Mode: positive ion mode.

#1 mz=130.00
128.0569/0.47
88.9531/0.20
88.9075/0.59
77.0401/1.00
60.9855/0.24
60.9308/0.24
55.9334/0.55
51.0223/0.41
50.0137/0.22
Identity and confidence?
Reads as inorganic or metal-containing ion. A better scan would help confirm this. Eluted at 394 s.

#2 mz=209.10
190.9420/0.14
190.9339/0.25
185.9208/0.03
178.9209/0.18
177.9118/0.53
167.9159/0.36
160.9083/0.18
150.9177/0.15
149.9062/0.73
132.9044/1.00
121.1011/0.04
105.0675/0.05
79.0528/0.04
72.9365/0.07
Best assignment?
Reads as inorganic or metal-containing ion. Eluted at 394 s.

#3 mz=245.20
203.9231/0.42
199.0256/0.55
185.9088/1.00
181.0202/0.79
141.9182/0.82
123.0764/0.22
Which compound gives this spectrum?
Reads as inorganic or metal-containing ion. A better scan would help confirm this. Eluted at 394 s.

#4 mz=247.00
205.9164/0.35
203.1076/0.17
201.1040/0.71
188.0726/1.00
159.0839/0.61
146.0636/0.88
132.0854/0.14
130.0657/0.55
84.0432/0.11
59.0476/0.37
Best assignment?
Reads as inorganic or metal-containing ion. A better scan would help confirm this. Eluted at 394 s.

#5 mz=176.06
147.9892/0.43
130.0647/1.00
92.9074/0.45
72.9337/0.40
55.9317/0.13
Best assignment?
Reads as inorganic or metal-containing ion. A better scan would help confirm this. Eluted at 395 s.

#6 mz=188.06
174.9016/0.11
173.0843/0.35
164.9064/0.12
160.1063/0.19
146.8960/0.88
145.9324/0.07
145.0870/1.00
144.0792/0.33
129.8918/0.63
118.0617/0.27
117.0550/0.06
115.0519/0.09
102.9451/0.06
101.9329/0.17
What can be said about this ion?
Reads as inorganic or metal-containing ion. A better scan would help confirm this. Eluted at 395 s.

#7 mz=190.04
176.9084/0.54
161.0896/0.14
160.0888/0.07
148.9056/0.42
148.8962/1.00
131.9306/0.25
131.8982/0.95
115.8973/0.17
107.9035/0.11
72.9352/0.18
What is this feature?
Reads as inorganic or metal-containing ion. Eluted at 395 s.

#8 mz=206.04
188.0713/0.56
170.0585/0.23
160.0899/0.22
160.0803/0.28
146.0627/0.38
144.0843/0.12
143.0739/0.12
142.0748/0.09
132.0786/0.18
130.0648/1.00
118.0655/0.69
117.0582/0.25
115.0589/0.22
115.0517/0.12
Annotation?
Unassigned. Eluted at 395 s.

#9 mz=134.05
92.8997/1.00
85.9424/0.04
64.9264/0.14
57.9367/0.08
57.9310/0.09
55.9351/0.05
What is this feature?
Reads as inorganic or metal-containing ion. Eluted at 395 s.

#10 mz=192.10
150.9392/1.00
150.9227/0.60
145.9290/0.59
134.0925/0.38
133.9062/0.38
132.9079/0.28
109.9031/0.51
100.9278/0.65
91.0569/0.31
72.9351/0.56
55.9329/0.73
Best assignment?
Reads as inorganic or metal-containing ion. A better scan would help confirm this. Eluted at 395 s.

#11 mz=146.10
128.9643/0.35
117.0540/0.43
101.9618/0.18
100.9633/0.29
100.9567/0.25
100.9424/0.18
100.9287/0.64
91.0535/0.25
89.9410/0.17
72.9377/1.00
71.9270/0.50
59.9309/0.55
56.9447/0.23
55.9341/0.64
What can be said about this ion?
Reads as inorganic or metal-containing ion. A better scan would help confirm this. Eluted at 396 s.

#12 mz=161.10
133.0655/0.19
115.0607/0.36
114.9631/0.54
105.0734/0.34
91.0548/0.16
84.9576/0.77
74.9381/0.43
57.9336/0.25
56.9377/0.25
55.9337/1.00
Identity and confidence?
Reads as inorganic or metal-containing ion. A better scan would help confirm this. Eluted at 396 s.

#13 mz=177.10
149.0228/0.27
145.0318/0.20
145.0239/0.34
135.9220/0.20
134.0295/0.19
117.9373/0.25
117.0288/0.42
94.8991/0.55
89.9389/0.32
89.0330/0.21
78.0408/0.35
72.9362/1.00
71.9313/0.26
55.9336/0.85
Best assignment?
Reads as inorganic or metal-containing ion. A better scan would help confirm this. Eluted at 396 s.

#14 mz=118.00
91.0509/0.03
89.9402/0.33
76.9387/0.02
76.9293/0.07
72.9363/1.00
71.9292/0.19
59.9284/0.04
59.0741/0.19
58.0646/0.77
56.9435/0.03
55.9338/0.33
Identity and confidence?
Reads as inorganic or metal-containing ion. Eluted at 396 s.

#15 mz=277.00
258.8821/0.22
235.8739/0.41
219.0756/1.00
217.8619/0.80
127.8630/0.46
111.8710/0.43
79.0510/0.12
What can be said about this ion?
Reads as inorganic or metal-containing ion. A better scan would help confirm this. Eluted at 396 s.

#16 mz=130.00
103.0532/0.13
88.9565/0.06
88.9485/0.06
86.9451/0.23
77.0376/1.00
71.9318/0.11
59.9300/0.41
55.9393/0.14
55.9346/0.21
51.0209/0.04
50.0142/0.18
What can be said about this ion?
Reads as inorganic or metal-containing ion. A better scan would help confirm this. Eluted at 396 s.

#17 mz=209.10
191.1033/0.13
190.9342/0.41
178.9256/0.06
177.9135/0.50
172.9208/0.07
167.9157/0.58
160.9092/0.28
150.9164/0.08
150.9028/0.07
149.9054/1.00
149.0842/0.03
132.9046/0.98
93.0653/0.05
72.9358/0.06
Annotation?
Reads as inorganic or metal-containing ion. Eluted at 397 s.

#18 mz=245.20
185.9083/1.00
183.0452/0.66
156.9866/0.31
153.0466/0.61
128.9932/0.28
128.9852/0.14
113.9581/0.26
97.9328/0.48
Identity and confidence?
Reads as inorganic or metal-containing ion. A better scan would help confirm this. Eluted at 397 s.

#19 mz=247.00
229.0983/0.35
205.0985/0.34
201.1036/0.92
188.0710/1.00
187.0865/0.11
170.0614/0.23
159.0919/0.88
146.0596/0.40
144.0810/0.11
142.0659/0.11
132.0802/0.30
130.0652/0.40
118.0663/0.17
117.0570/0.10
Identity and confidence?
Not annotated. Eluted at 397 s.

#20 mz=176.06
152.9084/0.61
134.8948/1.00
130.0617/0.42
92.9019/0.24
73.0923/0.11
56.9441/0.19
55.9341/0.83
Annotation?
Reads as inorganic or metal-containing ion. A better scan would help confirm this. Eluted at 397 s.

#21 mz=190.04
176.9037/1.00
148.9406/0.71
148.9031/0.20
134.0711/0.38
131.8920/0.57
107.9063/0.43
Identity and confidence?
Reads as inorganic or metal-containing ion. A better scan would help confirm this. Eluted at 397 s.

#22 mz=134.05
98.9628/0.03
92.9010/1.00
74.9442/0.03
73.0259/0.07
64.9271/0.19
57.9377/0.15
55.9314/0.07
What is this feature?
Reads as inorganic or metal-containing ion. A better scan would help confirm this. Eluted at 398 s.

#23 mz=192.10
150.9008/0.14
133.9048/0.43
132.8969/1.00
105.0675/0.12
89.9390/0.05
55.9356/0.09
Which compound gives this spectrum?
Reads as inorganic or metal-containing ion. Eluted at 398 s.

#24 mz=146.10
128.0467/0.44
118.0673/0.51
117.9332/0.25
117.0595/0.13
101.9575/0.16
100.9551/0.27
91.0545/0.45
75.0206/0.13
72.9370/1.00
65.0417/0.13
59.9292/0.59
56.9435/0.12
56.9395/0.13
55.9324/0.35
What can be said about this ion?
Reads as inorganic or metal-containing ion. A better scan would help confirm this. The spectrum may be mixed. Eluted at 398 s.

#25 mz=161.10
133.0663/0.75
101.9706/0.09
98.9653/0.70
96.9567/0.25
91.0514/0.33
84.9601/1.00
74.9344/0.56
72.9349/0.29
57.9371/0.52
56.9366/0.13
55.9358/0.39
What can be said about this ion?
Reads as inorganic or metal-containing ion. A better scan would help confirm this. Eluted at 398 s.

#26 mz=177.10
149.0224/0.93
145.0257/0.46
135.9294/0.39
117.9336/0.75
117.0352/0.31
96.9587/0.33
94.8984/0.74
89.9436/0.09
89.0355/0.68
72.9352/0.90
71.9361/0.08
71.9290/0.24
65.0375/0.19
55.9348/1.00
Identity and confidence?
Reads as inorganic or metal-containing ion. A better scan would help confirm this. Eluted at 398 s.

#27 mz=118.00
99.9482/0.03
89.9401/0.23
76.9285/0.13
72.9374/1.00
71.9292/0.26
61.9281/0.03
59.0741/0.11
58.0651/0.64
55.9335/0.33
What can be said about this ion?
Reads as inorganic or metal-containing ion. Eluted at 398 s.

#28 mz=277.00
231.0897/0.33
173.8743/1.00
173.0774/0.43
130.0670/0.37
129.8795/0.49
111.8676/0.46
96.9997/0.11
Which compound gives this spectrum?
Reads as inorganic or metal-containing ion. Eluted at 399 s.

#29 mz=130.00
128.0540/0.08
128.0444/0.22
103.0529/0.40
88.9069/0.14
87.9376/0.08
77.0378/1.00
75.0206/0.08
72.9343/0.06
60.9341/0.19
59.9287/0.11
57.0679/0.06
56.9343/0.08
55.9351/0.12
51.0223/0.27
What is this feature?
Reads as inorganic or metal-containing ion. A better scan would help confirm this. Eluted at 399 s.

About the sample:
Organism: Mus musculus
Mass spectrometer: ABI Sciex 5600 TripleTOF
Preparation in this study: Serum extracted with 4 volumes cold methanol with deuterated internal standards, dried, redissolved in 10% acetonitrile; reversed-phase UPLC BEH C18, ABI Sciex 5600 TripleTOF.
Genotype: wild type
Treatment: untreated control
Material: serum
Run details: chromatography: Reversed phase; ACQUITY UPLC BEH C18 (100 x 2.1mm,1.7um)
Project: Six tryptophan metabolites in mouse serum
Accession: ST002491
